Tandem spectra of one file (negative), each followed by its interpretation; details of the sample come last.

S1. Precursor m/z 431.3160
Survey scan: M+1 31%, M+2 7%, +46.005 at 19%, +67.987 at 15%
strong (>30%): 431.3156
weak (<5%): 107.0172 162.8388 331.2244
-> Ion formula probably C27H43O4-. A better scan would help confirm this. Elutes at 6.1 min. Energy setting: 30.

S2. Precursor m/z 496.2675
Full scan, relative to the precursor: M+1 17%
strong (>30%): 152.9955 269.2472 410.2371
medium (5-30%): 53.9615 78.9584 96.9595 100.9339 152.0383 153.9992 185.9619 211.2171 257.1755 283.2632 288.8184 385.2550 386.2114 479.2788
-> Likely the lipid LPS 16:0 (C22H44NO9P, [M-H]-). Elutes at 6.0 min. Energy setting: 30.

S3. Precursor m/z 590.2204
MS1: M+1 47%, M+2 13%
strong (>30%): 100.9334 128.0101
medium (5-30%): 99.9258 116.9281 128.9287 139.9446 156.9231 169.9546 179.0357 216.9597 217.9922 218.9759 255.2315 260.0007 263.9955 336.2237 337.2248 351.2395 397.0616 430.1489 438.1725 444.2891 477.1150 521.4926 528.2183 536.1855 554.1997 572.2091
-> Neutral losses: H2O to 572.2091, 2 H2O to 554.1997. No formula scored well. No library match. Elutes at 6.0 min. Energy setting: 30.

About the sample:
Species: Mus musculus
MS platform: Thermo Orbitrap Exploris 120
Time: 8 weeks
Extract: 80% methanol-water
Treatment: saline control (gavage)
Dose: 0 mg/kg
Material: ileal contents
Strain: C57BL/6J
Data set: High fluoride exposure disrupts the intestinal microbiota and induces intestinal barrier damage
